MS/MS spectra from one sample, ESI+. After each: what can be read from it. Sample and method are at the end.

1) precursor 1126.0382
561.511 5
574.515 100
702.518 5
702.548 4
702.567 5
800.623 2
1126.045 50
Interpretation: Best ion formula, uncertain: C70H138N2NaO6+. Another ion of the same compound would help confirm this. Some main peaks are unassigned, so the spectrum may be mixed. tR 431 s.

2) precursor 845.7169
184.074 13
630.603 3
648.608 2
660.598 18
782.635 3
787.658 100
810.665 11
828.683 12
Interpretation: Tentatively the lipid HexCer 42:1;O3 (C48H93NO9, [M+NH4]+). tR 466 s.
Peaks:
184.074: C9H12O4+•

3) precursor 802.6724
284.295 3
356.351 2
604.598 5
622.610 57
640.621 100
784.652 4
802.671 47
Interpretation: Likely the lipid HexCer 40:0;O3 (C46H91NO9, [M+H]+). tR 471 s.
Peaks:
802.671: precursor
640.621: C40H82NO4+
622.610: C40H80NO3+

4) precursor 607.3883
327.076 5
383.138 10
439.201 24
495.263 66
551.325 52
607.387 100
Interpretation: C38H56O4P+; most likely C38H55O4P as [M+H]+. No structure assigned. Likely class: Organic phosphoric acids and derivatives. tR 455 s.
Possible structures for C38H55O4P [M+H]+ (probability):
CC(C)(C)c1ccc(OP(=O)(Oc2ccc(C(C)(C)C)cc2C(C)(C)C)Oc2ccc(C(C)(C)C)cc2C(C)(C)C)cc1 (in silico): 0.16
(2-tert-butylphenyl) bis(2,4-ditert-butylphenyl) phosphate, CC(C)(C)c1ccc(OP(=O)(Oc2ccccc2C(C)(C)C)Oc2ccc(C(C)(C)C)cc2C(C)(C)C)c(C(C)(C)C)c1: 0.04
none of these: 0.80
Peaks:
607.387: precursor
551.325: C34H48O4P+
495.263: C30H40O4P+
439.201: C26H32O4P+
327.076: C18H16O4P+

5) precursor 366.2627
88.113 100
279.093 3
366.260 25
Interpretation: Best ion formula, uncertain: C21H36NO4+. A better scan would help confirm this. tR 453 s.

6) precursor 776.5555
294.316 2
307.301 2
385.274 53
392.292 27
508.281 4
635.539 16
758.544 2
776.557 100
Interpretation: Tentatively the lipid PE O-40:7 (C45H78NO7P, [M+H]+). tR 430 s.
Peaks:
776.557: precursor
635.539: C43H71O3+
508.281: C27H43NO6P+

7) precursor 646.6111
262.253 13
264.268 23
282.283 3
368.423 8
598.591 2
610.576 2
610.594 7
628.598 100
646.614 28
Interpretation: Ion formula C42H80NO3+; adduct and structure open. tR 450 s.

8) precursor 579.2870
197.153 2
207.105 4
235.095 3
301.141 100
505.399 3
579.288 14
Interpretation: Best ion formula, uncertain: C32H44NaO8+. A better scan would help confirm this. tR 422 s.
Peaks:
579.288: precursor
301.141: C16H22NaO4+

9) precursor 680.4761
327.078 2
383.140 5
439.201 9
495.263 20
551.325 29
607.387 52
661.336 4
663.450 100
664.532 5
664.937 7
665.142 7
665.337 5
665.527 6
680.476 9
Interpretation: [M+NH4]+ of C42H63O4P; best candidate, uncertain: Tris(2,4-di-tert-butylphenyl)phosphate, CC(C)(C)c1ccc(OP(=O)(Oc2ccc(C(C)(C)C)cc2C(C)(C)C)Oc2ccc(C(C)(C)C)cc2C(C)(C)C)c(C(C)(C)C)c1. Likely class: Organic phosphoric acids and derivatives. tR 454 s.
Possible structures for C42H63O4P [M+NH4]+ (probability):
Tris(2,4-di-tert-butylphenyl)phosphate, CC(C)(C)c1ccc(OP(=O)(Oc2ccc(C(C)(C)C)cc2C(C)(C)C)Oc2ccc(C(C)(C)C)cc2C(C)(C)C)c(C(C)(C)C)c1: 0.60
tris(3,5-ditert-butylphenyl) phosphate, CC(C)(C)c1cc(OP(=O)(Oc2cc(C(C)(C)C)cc(C(C)(C)C)c2)Oc2cc(C(C)(C)C)cc(C(C)(C)C)c2)cc(C(C)(C)C)c1: 0.04
none of these: 0.36
Peaks:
680.476: precursor
663.450: C42H64O4P+
607.387: C38H56O4P+
551.325: C34H48O4P+
495.263: C30H40O4P+
439.201: C26H32O4P+
383.140: C22H24O4P+

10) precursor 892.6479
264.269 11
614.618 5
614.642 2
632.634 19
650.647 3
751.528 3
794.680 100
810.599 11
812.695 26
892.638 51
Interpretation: Ion formula C48H94NO11S+; adduct and structure open. tR 439 s.

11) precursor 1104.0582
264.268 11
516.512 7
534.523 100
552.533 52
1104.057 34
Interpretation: Best ion formula, uncertain: C70H139N2O6+. Some main peaks are unassigned, so the spectrum may be mixed. tR 429 s.

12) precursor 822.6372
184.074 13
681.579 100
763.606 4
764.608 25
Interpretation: C48H89NO7P+; most likely C48H88NO7P as [M+H]+. No structure assigned. tR 441 s.
Peaks:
764.608: C46H85O6P+•
184.074: C5H15NO4P+

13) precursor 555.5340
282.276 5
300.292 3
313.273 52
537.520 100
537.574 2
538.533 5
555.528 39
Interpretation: Ion formula C35H71O4+; adduct and structure open. A better scan would help confirm this. tR 448 s.

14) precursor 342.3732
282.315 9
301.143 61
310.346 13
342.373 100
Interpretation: Best ion formula, uncertain: C22H48NO+. tR 450 s.

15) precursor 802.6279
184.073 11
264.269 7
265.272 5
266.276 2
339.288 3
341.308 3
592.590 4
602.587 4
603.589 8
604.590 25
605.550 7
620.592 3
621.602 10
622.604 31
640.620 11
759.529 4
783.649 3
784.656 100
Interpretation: Best ion formula, uncertain: C45H89NO8P+. A better scan would help confirm this. tR 459 s.

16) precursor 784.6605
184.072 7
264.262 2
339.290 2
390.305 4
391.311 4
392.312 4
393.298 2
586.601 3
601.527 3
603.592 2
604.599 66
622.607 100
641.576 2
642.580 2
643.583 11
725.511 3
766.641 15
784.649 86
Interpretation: C46H90NO8+; most likely C46H89NO8 as [M+H]+. No structure assigned. tR 456 s.
Peaks:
643.583: C39H79O6+
622.607: C44H78O+•
604.599: C40H78NO2+

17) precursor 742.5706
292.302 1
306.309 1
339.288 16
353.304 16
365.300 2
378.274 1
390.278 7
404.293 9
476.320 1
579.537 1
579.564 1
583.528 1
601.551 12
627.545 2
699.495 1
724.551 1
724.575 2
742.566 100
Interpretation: Tentative formulas, best first: C40H82NNaO7P+ 0.41. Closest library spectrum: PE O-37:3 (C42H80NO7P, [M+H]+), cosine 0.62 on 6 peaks; too weak to name it. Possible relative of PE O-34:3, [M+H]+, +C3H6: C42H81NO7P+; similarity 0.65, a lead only. tR 450 s.

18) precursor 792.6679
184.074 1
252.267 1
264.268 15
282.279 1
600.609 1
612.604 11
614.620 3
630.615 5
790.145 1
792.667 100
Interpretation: Tentatively the lipid HexCer 42:2;O2 (C48H91NO8, [M+H-H2O]+). tR 471 s.
Peaks:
792.667: precursor
630.615: C42H80NO2+
614.620: C42H80NO+
600.609: C41H78NO+
282.279: C18H36NO+
264.268: C18H34N+
252.267: C17H34N+

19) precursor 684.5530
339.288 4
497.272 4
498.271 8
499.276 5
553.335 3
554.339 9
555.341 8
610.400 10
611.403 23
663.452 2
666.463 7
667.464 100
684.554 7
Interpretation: Best ion formula, uncertain: C43H74NO5+. Some main peaks are unassigned, so the spectrum may be mixed. tR 454 s.

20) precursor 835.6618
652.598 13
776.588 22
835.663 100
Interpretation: [M+Na]+ of SM 42:2;O2, C47H93N2O6P. tR 464 s.
Peaks:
835.663: precursor
776.588: C44H84NNaO6P+

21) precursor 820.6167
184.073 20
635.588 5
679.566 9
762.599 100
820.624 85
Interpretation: Best ion formula, uncertain: C48H87NO7P+. A better scan would help confirm this. tR 428 s.

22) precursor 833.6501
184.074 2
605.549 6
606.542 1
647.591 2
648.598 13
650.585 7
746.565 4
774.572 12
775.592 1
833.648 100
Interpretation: C47H91N2NaO6P+; most likely C47H91N2O6P as [M+Na]+. No structure assigned. tR 441 s.
Peaks:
833.648: precursor
746.565: C42H80N2NaO5P+•

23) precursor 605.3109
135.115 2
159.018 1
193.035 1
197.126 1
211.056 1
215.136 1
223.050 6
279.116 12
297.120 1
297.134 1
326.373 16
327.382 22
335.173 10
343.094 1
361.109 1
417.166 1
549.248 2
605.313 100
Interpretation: Ion formula C33H51O6P2+; adduct and structure open. A better scan would help confirm this. tR 440 s.

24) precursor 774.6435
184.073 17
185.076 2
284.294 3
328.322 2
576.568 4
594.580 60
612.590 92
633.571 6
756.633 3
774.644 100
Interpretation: Likely the lipid HexCer 38:0;O3 (C44H87NO9, [M+H]+). tR 443 s.
Peaks:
774.644: precursor
633.571: C37H77O7+
612.590: C38H78NO4+
594.580: C38H76NO3+
576.568: C38H74NO2+
184.073: C9H12O4+•

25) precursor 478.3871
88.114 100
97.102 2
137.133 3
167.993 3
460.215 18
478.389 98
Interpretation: Best ion formula, uncertain: C29H52NO4+. A better scan would help confirm this. tR 447 s.

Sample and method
Organism or sample type: Mus musculus
Strain: C57BL/6
Time: 16 weeks of age
Treatment: high-fat diet
Material: dorsal root ganglia
Dataset: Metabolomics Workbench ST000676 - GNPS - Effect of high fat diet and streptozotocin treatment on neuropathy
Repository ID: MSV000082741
